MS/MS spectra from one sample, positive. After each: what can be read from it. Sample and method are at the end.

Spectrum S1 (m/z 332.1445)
s [33-100%] at m/z 149.0581 [C9H9O2+ loss of C9H13NO3].
m [8-33%] at m/z 149.0263, 150.0650, 315.1918, 330.1551.
w [0-8%] at m/z 105.0338 [C7H5O+].
Assignment: Ion formula probably C18H22NO5+. Estimated probability 0.57. Eluted at 7.6 min.

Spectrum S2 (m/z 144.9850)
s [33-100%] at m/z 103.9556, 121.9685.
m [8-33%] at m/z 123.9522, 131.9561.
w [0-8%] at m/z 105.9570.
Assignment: Reads as inorganic or metal-containing ion. Estimated probability 0.80. Eluted at 7.1 min.

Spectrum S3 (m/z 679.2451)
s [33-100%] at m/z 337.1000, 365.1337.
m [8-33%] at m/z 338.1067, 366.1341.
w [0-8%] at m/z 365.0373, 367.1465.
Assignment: Formula candidates: C29H43O18+ 0.25. Eluted at 7.4 min.

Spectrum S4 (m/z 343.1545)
s [33-100%] at m/z 163.0768 [C10H11O2+ loss of C10H12O3].
m [8-33%] at m/z 105.0321 [C7H5O+], 163.0446.
w [0-8%] at m/z 106.0319, 174.2238, 216.9033, 281.1290, 295.9882, 341.1916.
Assignment: [M+H]+ of C20H22O5; best candidate, uncertain: Di(propylene glycol) dibenzoate, CC(COCC(C)OC(=O)c1ccccc1)OC(=O)c1ccccc1. A better scan would help confirm this. Estimated probability 0.57. Eluted at 7.6 min.
Chance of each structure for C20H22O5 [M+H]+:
- Di(propylene glycol) dibenzoate, CC(COCC(C)OC(=O)c1ccccc1)OC(=O)c1ccccc1: 57%
- 2-(2-benzoyloxypropoxy)propyl benzoate, CC(COC(=O)c1ccccc1)OCC(C)OC(=O)c1ccccc1: 10%
- 3-(3-benzoyloxypropoxy)propyl benzoate, O=C(OCCCOCCCOC(=O)c1ccccc1)c1ccccc1: 9%
- 2-(1-benzoyloxypropan-2-yloxy)propyl benzoate, CC(COC(=O)c1ccccc1)OC(C)COC(=O)c1ccccc1: 8%
- other: 16%

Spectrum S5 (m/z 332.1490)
s [33-100%] at m/z 149.0592 [C9H9O2+ loss of C9H13NO3].
m [8-33%] at m/z 105.0035, 105.0283, 150.0568, 213.0625, 224.0757, 316.1441, 317.0855.
w [0-8%] at m/z 129.0520, 200.9529, 275.1676, 313.2072, 315.1793.
Assignment: C18H22NO5+; most likely C18H18O5 as [M+NH4]+. No structure assigned. A better scan would help confirm this. Estimated probability 0.71. Eluted at 7.5 min.
Chance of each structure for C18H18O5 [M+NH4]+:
- Diethylene glycol dibenzoate, O=C(OCCOCCOC(=O)c1ccccc1)c1ccccc1: 32%
- other: 68%

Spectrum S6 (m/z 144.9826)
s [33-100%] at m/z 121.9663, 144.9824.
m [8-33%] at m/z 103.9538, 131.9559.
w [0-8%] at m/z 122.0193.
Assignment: Probably not a sample metabolite as such: iron adduct ion, FeC3H7NO2+. Estimated probability 0.95. Eluted at 7.3 min.

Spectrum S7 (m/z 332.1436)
s [33-100%] at m/z 149.0594 [C9H9O2+ loss of C9H13NO3].
m [8-33%] at m/z 136.1119, 150.0621, 315.1294.
w [0-8%] at m/z 105.0343 [C7H5O+], 130.0130, 149.0166, 152.1423, 215.1245, 217.0868 [C13H13O3+ loss of C5H9NO2], 239.2441, 270.8641.
Assignment: [M+NH4]+ of C18H18O5; best candidate, uncertain: Diethylene glycol dibenzoate, O=C(OCCOCCOC(=O)c1ccccc1)c1ccccc1. Estimated probability 0.64. Eluted at 7.0 min.
Chance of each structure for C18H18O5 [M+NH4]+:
- Diethylene glycol dibenzoate, O=C(OCCOCCOC(=O)c1ccccc1)c1ccccc1: 64%
- other: 36%

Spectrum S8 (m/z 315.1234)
s [33-100%] at m/z 149.0600 [C9H9O2+ from *CCOC(=O)c1ccccc1].
m [8-33%] at m/z 105.0375, 150.0643.
w [0-8%] at m/z 131.9922, 148.9938, 255.1618, 298.2111, 313.1855.
Assignment: Likely Diethylene glycol dibenzoate, O=C(OCCOCCOC(=O)c1ccccc1)c1ccccc1 (C18H18O5, [M+H]+). Estimated probability 0.88. Eluted at 7.4 min.
Chance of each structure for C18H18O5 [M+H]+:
- Diethylene glycol dibenzoate, O=C(OCCOCCOC(=O)c1ccccc1)c1ccccc1: 88%
- other: 12%

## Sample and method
Mass spectrometer: maXis
Sample metadata: run type: blank; method: reverse phase C18, positive ESI, maXis II
Study: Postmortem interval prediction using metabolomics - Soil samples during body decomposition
